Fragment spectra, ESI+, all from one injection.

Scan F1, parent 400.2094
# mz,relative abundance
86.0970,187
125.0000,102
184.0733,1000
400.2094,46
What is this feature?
Tentatively the lipid LPC 8:0;O (C16H34NO8P, [M+H]+). (p = 0.51). Retention 8.0 min.
Peak assignments: 400.2094 = C16H35NO8P+ (precursor); 184.0733 = C5H15NO4P+; 125.0000 = C2H6O4P+; 86.0970 = C5H12N+

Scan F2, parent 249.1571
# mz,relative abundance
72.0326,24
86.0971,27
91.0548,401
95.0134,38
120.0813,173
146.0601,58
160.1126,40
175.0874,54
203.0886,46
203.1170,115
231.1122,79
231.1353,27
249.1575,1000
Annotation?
C12H22N2NaO2+; most likely C6H11NO as [2M+Na]+. No structure assigned. Another ion of the same compound would help confirm this. (p = 0.79). Retention 8.1 min.
Peak assignments: 249.1575 = C12H22N2NaO2+ (precursor); 203.1170 = C10H16N2NaO+ (C2H6O lost); 160.1126 = C11H14N+ (CH8NNaO2 lost); 120.0813 = C8H10N+; 95.0134 = C5H3O2+; 91.0548 = C7H7+; 86.0971 = C5H12N+

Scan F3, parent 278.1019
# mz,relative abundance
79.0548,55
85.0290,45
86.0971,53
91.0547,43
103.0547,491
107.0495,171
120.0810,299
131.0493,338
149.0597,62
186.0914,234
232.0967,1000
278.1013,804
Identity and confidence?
Losses from the precursor: CH2O2 to 232.0967. Small ions: 131.0493 C9H7O+, 120.0810 C8H10N+, 107.0495 C7H7O+, 103.0547 C8H7+, 86.0971 C5H12N+, 79.0548 C6H7+. Commonly read as 120.0810 (phenylalanine immonium), though other structures fit. Formula: undetermined. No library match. Retention 8.2 min.

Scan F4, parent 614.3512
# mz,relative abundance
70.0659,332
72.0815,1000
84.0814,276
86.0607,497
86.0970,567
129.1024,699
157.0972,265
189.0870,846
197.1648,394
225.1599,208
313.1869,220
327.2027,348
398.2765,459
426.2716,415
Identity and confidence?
C27H48N7O9+; most likely C27H47N7O9 as [M+H]+. No structure assigned. (p = 0.86). Retention 7.9 min.
Peak assignments: 313.1869 = C13H29O8+; 225.1599 = C12H21N2O2+; 197.1648 = C11H21N2O+; 189.0870 = C7H13N2O4+; 157.0972 = C7H13N2O2+; 129.1024 = C6H13N2O+; 86.0970 = C5H12N+; 86.0607 = C4H8NO+; 84.0814 = C5H10N+; 72.0815 = C4H10N+; 70.0659 = C4H8N+

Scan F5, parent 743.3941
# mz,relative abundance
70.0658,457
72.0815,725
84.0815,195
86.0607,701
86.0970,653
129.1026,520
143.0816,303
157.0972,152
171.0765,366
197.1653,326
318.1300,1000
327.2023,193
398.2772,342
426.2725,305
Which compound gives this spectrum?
Small ions: 171.0765 C7H11N2O3+, 157.0972 C7H13N2O2+, 143.0816 C6H11N2O2+, 129.1026 C6H13N2O+, 86.0970 C5H12N+, 86.0607 C4H8NO+, 84.0815 C5H10N+, 70.0658 C4H8N+. Commonly read as 86.0970 (leucine or isoleucine immonium), 84.0815 (lysine or pipecolate immonium), 70.0658 (proline immonium), though other structures fit. Formula: undetermined. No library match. Retention 8.0 min.

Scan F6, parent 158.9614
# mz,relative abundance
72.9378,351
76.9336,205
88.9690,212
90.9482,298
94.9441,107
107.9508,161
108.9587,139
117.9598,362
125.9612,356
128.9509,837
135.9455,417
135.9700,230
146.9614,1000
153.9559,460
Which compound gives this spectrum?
Reads as inorganic or metal-containing ion. (p = 0.80). Retention 7.9 min.

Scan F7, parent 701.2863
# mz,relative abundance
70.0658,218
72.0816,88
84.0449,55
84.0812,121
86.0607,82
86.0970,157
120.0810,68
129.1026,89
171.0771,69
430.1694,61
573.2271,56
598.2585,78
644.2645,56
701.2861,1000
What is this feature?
Small ions: 171.0771 C7H11N2O3+, 129.1026 C6H13N2O+, 120.0810 C8H10N+, 86.0970 C5H12N+, 86.0607 C4H8NO+, 84.0812 C5H10N+, 84.0449 C4H6NO+. Commonly read as 120.0810 (phenylalanine immonium), 86.0970 (leucine or isoleucine immonium), 84.0812 (lysine or pipecolate immonium), though other structures fit. Formula: undetermined. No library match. Retention 7.9 min.

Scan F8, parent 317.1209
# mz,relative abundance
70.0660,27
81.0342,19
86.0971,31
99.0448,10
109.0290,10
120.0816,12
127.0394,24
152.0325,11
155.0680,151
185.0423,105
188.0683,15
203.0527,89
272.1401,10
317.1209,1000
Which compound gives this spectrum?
Losses from the precursor: C6H10O5 to 155.0680. Small ions: 127.0394 C6H7O3+, 120.0816 C8H10N+, 109.0290 C6H5O2+, 99.0448 C5H7O2+, 86.0971 C5H12N+, 81.0342 C5H5O+. Commonly read as 86.0971 (leucine or isoleucine immonium), though other structures fit. Formula: undetermined. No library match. Retention 8.1 min.

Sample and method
Species named by the depositors: Streptomyces
MS platform: Q Exactive
Study: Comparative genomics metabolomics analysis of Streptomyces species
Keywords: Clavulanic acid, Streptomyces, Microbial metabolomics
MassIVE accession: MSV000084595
